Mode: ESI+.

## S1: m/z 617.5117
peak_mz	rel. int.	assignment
55.0544	99	C4H7+
57.0701	99	C4H9+
67.0542	310	C5H7+
69.0698	213	C5H9+
79.0541	96	C6H7+
81.0697	500	C6H9+
83.0853	213	C6H11+
93.0697	185	C7H9+
95.0853	531	C7H11+
97.1010	164	C7H13+
105.0696	93	C8H9+
107.0853	171	C8H11+
109.1010	311	C8H13+
119.0853	114	C9H11+
121.1009	252
123.1165	161	C9H15+
131.0852	87	C10H11+
133.1009	110
135.1165	174	C10H15+
137.1322	101	C10H17+
145.1008	94	C11H13+
147.1164	102
149.1321	130	C11H17+
159.1165	69	C12H15+
161.1321	87	C12H17+
163.1477	90	C12H19+
173.1319	82	C13H17+
175.1477	69	C13H19+
261.2206	103	C18H29O+
335.2574	73	C21H35O3+
337.2726	65	C21H37O3+
339.2890	118	C21H39O3+
525.4656	87	C36H61O2+ loss of C3H8O3
543.4767	65	C36H63O3+ loss of C3H6O2
599.5018	147	C39H67O4+ loss of H2O
617.5122	1000	C39H69O5+ (precursor)
Annotation: Tentative composition C39H69O5+. Elutes at 584 s.

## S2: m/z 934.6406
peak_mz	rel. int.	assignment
67.0542	438	C5H7+
69.0698	302	C5H9+
71.0854	406	C5H11+
81.0332	153	C5H5O+
81.0697	840	C6H9+
83.0853	498	C6H11+
85.0282	556	C4H5O2+
85.1009	317	C6H13+
93.0696	220	C7H9+
95.0853	1000	C7H11+
97.0282	290	C5H5O2+
97.1009	332	C7H13+
107.0852	199	C8H11+
109.1009	700	C8H13+
121.1008	276
123.1165	414	C9H15+
127.0386	373	C6H7O3+
133.1009	153
135.1165	232	C10H15+
137.1322	206	C10H17+
145.0491	229	C6H9O4+
149.1323	181	C11H17+
239.2363	649	C16H31O+
245.2258	556	C18H29+
263.2362	840	C18H31O+
311.2573	481	C19H35O3+
312.2605	341
313.2724	528	C19H37O3+
337.2725	863	C21H37O3+
338.2760	315
383.2778	345	C22H39O5+
401.2883	827	C22H41O6+
415.1736	225	C23H27O7+
471.2354	172	C27H35O7+
527.2982	175	C31H43O7+
574.4895	330
Annotation: Tentatively CC(C)(C)c1cc(CCC(=O)OCC(CO)(COC(=O)CCc2cc(C(C)(C)C)c(O)c(C(C)(C)C)c2)COC(=O)CCc2cc(C(C)(C)C)c(O)c(C(C)(C)C)c2)cc(C(C)(C)C)c1O (C56H84O10, [M+NH4]+). A better scan would help confirm this. Elutes at 580 s.
Chance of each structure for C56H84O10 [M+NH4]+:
- CC(C)(C)c1cc(CCC(=O)OCC(CO)(COC(=O)CCc2cc(C(C)(C)C)c(O)c(C(C)(C)C)c2)COC(=O)CCc2cc(C(C)(C)C)c(O)c(C(C)(C)C)c2)cc(C(C)(C)C)c1O 0.55
- something else 0.45

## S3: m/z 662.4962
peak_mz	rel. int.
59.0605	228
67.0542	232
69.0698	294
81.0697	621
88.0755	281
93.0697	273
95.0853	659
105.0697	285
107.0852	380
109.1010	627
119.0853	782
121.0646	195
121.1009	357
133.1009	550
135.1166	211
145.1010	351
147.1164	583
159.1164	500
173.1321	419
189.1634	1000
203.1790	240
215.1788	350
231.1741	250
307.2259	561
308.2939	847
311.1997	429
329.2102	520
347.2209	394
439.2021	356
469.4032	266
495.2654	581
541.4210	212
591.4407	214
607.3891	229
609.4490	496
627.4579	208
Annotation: Mass differences fit H2O + NH3 to 627.4579. By mass alone: 173.1321 C13H17+, 159.1164 C12H15+, 145.1010 C11H13+, 135.1166 C10H15+, 121.0646 C8H9O+, 119.0853 C9H11+, 109.1010 C8H13+, 107.0852 C8H11+, 105.0697 C8H9+, 95.0853 C7H11+, 93.0697 C7H9+, 88.0755 C4H10NO+, 81.0697 C6H9+, 69.0698 C5H9+, 67.0542 C5H7+, 59.0605 C2H7N2+. Ranked ion formulas (unconfirmed): C39H68NO7+ (91% of fragment height). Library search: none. Elutes at 582 s.

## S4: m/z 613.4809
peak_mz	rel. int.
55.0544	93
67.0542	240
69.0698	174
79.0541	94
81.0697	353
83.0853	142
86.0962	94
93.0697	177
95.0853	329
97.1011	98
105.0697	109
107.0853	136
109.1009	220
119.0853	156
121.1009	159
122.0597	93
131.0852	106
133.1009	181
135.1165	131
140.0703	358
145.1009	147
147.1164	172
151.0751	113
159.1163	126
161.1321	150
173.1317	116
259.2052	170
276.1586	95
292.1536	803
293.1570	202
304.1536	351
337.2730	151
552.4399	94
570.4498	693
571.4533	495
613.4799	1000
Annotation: By mass alone: 173.1317 C13H17+, 161.1321 C12H17+, 159.1163 C12H15+, 151.0751 C9H11O2+, 145.1009 C11H13+, 140.0703 C7H10NO2+, 135.1165 C10H15+, 131.0852 C10H11+, 122.0597 C7H8NO+, 119.0853 C9H11+, 109.1009 C8H13+, 107.0853 C8H11+, 105.0697 C8H9+, 97.1011 C7H13+, 95.0853 C7H11+, 93.0697 C7H9+, 86.0962 C5H12N+, 83.0853 C6H11+, 81.0697 C6H9+, 79.0541 C6H7+, 69.0698 C5H9+, 67.0542 C5H7+, 55.0544 C4H7+. Formula: undetermined. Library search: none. Elutes at 581 s.

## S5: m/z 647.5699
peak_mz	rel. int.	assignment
62.0587	244
62.0624	103
67.0528	84
69.0683	70
74.0947	149
81.0682	169
83.0837	65
93.0680	100
95.0836	207
105.0679	60
107.0835	103
109.0992	161
119.0834	103
121.0991	128
123.1147	54
133.0990	109
135.1147	74
145.0990	54
147.1165	107
149.1319	59	C11H17+
159.1164	46	C12H15+
161.1322	59	C12H17+
185.0957	67	C13H13O+
203.1793	50	C15H23+
211.1111	53	C15H15O+
259.2054	49	C18H27O+
261.2206	73	C18H29O+
295.2045	45	C21H27O+
304.2626	391	C20H34NO+
306.2783	1000	C20H36NO+
307.2829	101
313.2156	45	C21H29O2+
322.2728	132	C20H36NO2+
324.2886	253	C20H38NO2+
337.2726	54	C21H37O3+
584.5015	52	C38H66NO3+ loss of C2H9NO
Annotation: Tentative composition C40H75N2O4+. This ion alone may not settle the call. Elutes at 582 s.

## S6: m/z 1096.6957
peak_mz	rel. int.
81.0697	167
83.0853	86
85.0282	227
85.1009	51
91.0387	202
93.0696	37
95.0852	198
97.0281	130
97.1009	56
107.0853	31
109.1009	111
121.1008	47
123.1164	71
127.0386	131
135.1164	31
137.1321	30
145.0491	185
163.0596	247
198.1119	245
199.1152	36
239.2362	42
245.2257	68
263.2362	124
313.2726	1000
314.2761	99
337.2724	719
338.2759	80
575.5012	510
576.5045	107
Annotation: By mass alone: 163.0596 C6H11O5+, 145.0491 C6H9O4+, 127.0386 C6H7O3+, 123.1164 C9H15+, 109.1009 C8H13+, 97.1009 C7H13+, 97.0281 C5H5O2+, 95.0852 C7H11+, 91.0387 C3H7O3+, 85.1009 C6H13+, 85.0282 C4H5O2+, 83.0853 C6H11+, 81.0697 C6H9+. Often a marker: 163.0596 (hexose oxonium); isomers are possible. Formula: undetermined. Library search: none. Elutes at 581 s.

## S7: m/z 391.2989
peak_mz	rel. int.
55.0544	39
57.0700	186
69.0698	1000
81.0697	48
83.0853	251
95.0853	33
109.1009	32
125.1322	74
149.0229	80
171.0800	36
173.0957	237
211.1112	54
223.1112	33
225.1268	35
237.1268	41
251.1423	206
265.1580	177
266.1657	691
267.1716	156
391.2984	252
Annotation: Ranked ion formulas (unconfirmed): C28H39O+ (90% of fragment height). If C28H39O+: fragments: 265.1580 C19H21O+, 251.1423 C18H19O+, 237.1268 C17H17O+, 211.1112 C15H15O+, 173.0957 C12H13O+, 125.1322 C9H17+, 83.0853 C6H11+, 81.0697 C6H9+, 69.0698 C5H9+, 57.0700 C4H9+. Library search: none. Elutes at 580 s.

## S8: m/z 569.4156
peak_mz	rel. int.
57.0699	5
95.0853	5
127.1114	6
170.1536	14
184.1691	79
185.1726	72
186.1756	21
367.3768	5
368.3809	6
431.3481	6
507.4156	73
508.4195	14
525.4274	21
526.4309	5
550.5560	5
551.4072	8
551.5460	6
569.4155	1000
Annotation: Tentative composition C34H58NaO5+. This ion alone may not settle the call. Elutes at 579 s.

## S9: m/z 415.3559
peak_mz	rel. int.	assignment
57.0700	60	C4H9+
58.0653	568
71.0854	58	C5H11+
81.0696	35
83.0852	34
86.0962	38
95.0852	46	C7H11+
115.0863	33
119.0852	101	C9H11+
132.0805	59
135.0801	30
151.0749	1000	C9H11O2+
152.0781	48
156.1013	34
165.0904	46	C10H13O2+
168.1013	34
171.1487	108
177.0905	331	C11H13O2+
189.1019	93
191.1061	263	C12H15O2+
199.1435	68
200.0912	124
205.1219	165	C13H17O2+
214.1066	85
217.0964	87
238.1544	48
256.1797	139
302.1492	79
312.1696	298
313.1727	47
330.1798	74
358.2110	54
398.2686	115
415.3556	49	C28H47O2+ (precursor)
Annotation: Tentative composition C28H47O2+. Elutes at 586 s.
Chance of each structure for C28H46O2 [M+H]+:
- CC(C)=CCCC(C)CCCC(C)CCCC1(C)CCc2cc(O)c(C)c(C)c2O1 0.10
- CC(=CCCC1(C)CCc2cc(O)c(C)c(C)c2O1)CCCC(C)CCCC(C)C 0.09
- dehydro-gamma-tocopherol, Cc1c(O)cc2c(c1C)OC(C)(CCCC(C)CCCC(C)CCCC(C)C)C=C2 0.08
- CC(=CCCC(C)CCCC1(C)CCc2cc(O)c(C)c(C)c2O1)CCCC(C)C 0.06
- CC(C)=CCCC(C)CCCC(C)CCCC1(C)CCc2c(C)c(O)cc(C)c2O1 0.05
- something else 0.62

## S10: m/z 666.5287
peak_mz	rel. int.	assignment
55.0544	255	C4H7+
59.0605	628
60.0445	538
67.0542	821	C5H7+
69.0698	473	C5H9+
71.0854	265	C5H11+
79.0541	317	C6H7+
81.0697	1000	C6H9+
83.0853	392	C6H11+
93.0697	528	C7H9+
95.0853	915	C7H11+
97.1010	327	C7H13+
99.0802	234	C6H11O+
107.0853	415	C8H11+
109.1009	694	C8H13+
119.0853	240	C9H11+
121.1009	405
123.1164	257	C9H15+
133.1009	263
135.1165	304	C10H15+
145.0974	273
147.1165	269
181.1041	332
262.2519	222	C18H32N+
277.2156	322	C18H29O2+
280.2627	222	C18H34NO+
308.2939	376	C20H38NO+
309.2974	277
311.2028	595
312.2061	368
313.2206	264
337.2727	722	C21H37O3+
338.2762	250
353.2674	250	C21H37O4+
648.6259	382
649.4417	229
Annotation: Tentative composition C39H72NO7+. A better scan would help confirm this. Elutes at 579 s.

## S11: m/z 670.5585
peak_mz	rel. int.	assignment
55.0544	154	C4H7+
57.0700	289	C4H9+
67.0542	460	C5H7+
69.0698	394	C5H9+
71.0854	311	C5H11+
79.0540	95	C6H7+
81.0697	715	C6H9+
83.0853	413	C6H11+
85.1009	149	C6H13+
93.0697	170	C7H9+
95.0853	716	C7H11+
97.1010	329	C7H13+
107.0853	183	C8H11+
109.1009	490	C8H13+
111.1165	123	C8H15+
119.0852	944	C9H11+
121.1008	179
123.1165	242	C9H15+
133.1008	150
135.0801	113	C9H11O+
135.1165	122	C10H15+
137.1321	123	C10H17+
141.1271	119	C9H17O+
147.1164	124
155.1426	119	C10H19O+
161.1320	99	C12H17+
239.2362	124	C16H31O+
245.2256	135	C18H29+
263.2363	187	C18H31O+
337.2726	1000	C21H37O3+
338.2760	143
355.2831	498	C21H39O4+
385.2937	135	C22H41O5+
617.5109	405	C39H69O5+ loss of 2 H2O + NH3
618.5153	109
635.5211	194	C39H71O6+ loss of H2O + NH3
Annotation: Ion C39H76NO7+, likely [M+NH4]+ of C39H72O7; structure open. Elutes at 587 s.

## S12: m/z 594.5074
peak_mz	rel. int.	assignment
67.0542	256	C5H7+
69.0698	114	C5H9+
74.0963	94
81.0697	427	C6H9+
83.0853	75	C6H11+
93.0697	72	C7H9+
95.0853	1000	C7H11+
97.1009	72	C7H13+
107.0853	69	C8H11+
109.1009	327	C8H13+
113.0958	601	C7H13O+
114.0547	63
119.0853	56	C9H11+
121.1009	90
123.1165	225	C9H15+
133.1009	63
135.1165	73	C10H15+
137.1323	106	C10H17+
147.1165	55
149.1322	56	C11H17+
161.1318	56	C12H17+
184.1692	298	C11H22NO+
194.1172	114	C11H16NO2+
195.1374	71	C12H19O2+
209.1530	61	C13H21O2+
238.1792	85	C14H24NO2+
243.2102	62	C18H27+
261.2206	83	C18H29O+
279.2311	555	C18H31O2+
280.2345	73
297.2417	220	C18H33O3+
315.1919	107
317.2077	108
450.4403	162
453.3054	57
566.5592	164
Annotation: Tentative composition C36H68NO5+. Elutes at 580 s.

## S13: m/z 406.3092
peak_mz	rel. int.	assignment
55.0545	18	C4H7+
57.0701	32	C4H9+
67.0543	8	C5H7+
69.0698	165	C5H9+
71.0854	8	C5H11+
81.0697	27	C6H9+
83.0854	37	C6H11+
95.0852	13	C7H11+
107.0853	9	C8H11+
109.1011	9	C8H13+
141.0541	7
154.0495	80
168.0654	9
188.1069	17	C12H14NO+
209.1331	7
210.1116	57
236.1419	13	C17H18N+
237.1284	7
238.1576	9	C17H20N+
248.1430	12	C18H18N+
251.1793	8	C19H23+
254.1535	16	C17H20NO+
262.1593	10	C19H20N+
264.1742	12	C19H22N+
266.1527	17	C18H20NO+
280.1687	39	C19H22NO+
281.1747	14
282.1833	19
324.2670	12	C23H34N+ loss of C5H6O
362.2832	54	C26H36N+ loss of C2H4O
363.2900	9
375.3039	11
377.2839	9	C27H37O+ loss of CH3N
378.2762	9
388.2986	35	C28H38N+ loss of H2O
406.3094	1000	C28H40NO+ (precursor)
Annotation: Tentative composition C28H40NO+. This ion alone may not settle the call. Elutes at 584 s.

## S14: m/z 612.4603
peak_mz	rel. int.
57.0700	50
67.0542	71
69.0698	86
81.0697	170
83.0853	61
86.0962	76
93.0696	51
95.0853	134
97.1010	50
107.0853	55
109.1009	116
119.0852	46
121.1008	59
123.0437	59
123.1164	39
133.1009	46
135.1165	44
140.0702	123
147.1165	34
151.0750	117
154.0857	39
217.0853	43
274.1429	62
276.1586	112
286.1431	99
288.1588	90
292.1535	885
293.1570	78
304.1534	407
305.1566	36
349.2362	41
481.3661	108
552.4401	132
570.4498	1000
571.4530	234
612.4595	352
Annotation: Mass differences fit C2H2O to 570.4498, C2H4O2 to 552.4401. Ranked ion formulas (unconfirmed): C38H62NO5+ (91% of fragment height). If C38H62NO5+: assigned ions: 570.4498 C36H60NO4+, 552.4401 C36H58NO3+, 481.3661 C32H49O3+, 349.2362 C21H33O4+, 304.1534 C17H22NO4+, 292.1535 C16H22NO4+, 288.1588 C17H22NO3+, 286.1431 C17H20NO3+, 276.1586 C16H22NO3+, 274.1429 C16H20NO3+, 217.0853 C13H13O3+, 151.0750 C9H11O2+, 135.1165 C10H15+, 123.0437 C7H7O2+, 119.0852 C9H11+, 109.1009 C8H13+, 107.0853 C8H11+, 97.1010 C7H13+, 95.0853 C7H11+, 93.0696 C7H9+, 83.0853 C6H11+, 81.0697 C6H9+, 69.0698 C5H9+, 67.0542 C5H7+, 57.0700 C4H9+. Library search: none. Elutes at 585 s.

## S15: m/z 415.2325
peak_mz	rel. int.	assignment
57.0700	64	C4H9+
58.0653	256	C3H8N+
69.0698	30
71.0854	55	C5H11+
119.0853	50	C9H11+
135.0800	34
151.0750	1000	C9H11O2+
152.0784	31
165.0905	47	C10H13O2+
171.1487	61	C9H19N2O+
177.0905	340	C11H13O2+
189.1022	38
191.1062	262	C12H15O2+
199.1438	39
200.0914	43	C9H14NO4+
205.1218	174	C13H17O2+
214.1067	54	C10H16NO4+
217.0968	37
256.1803	54	C16H22N3+
302.1494	33
312.1697	146	C18H22N3O2+
330.1804	36
398.2674	48
415.2339	55	C22H31N4O4+ (precursor)
Annotation: Tentatively Tentoxin, CC(C)CC1NC(=O)C(C)N(C)C(=O)CNC(=O)C(=Cc2ccccc2)N(C)C1=O or a related isomer (C22H30N4O4, [M+H]+). A better scan would help confirm this. Elutes at 584 s.
Chance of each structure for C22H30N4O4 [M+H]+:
- Tentoxin, CC(C)CC1NC(=O)C(C)N(C)C(=O)CNC(=O)C(=Cc2ccccc2)N(C)C1=O 0.66
- CC(C)CC1NC(=O)C(=Cc2ccccc2)N(C)C(=O)CNC(=O)C(C)N(C)C1=O 0.03
- something else 0.31

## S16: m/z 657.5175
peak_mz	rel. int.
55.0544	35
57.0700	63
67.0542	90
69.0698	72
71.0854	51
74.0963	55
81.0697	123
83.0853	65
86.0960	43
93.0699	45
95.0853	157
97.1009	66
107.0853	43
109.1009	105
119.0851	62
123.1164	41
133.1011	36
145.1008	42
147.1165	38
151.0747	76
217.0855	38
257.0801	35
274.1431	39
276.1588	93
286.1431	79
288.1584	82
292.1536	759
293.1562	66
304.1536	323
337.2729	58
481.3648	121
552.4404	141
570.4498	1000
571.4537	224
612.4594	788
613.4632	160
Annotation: Mass differences fit C2H7N to 612.4594. By mass alone: 119.0851 C9H11+, 109.1009 C8H13+, 97.1009 C7H13+, 95.0853 C7H11+, 83.0853 C6H11+, 81.0697 C6H9+, 74.0963 C4H12N+, 71.0854 C5H11+, 69.0698 C5H9+, 67.0542 C5H7+, 57.0700 C4H9+. Ranked ion formulas (unconfirmed): C40H69N2O5+ (83% of fragment height). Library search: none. Elutes at 584 s.

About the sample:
Sample origin: Alternaria
Mass spectrometer: Q Exactive
Method: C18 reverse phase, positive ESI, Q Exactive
Material: fungal culture extract
Time: 3 weeks
Extract: ethyl acetate
Project: Chemical and Genetic Fungal Diversity
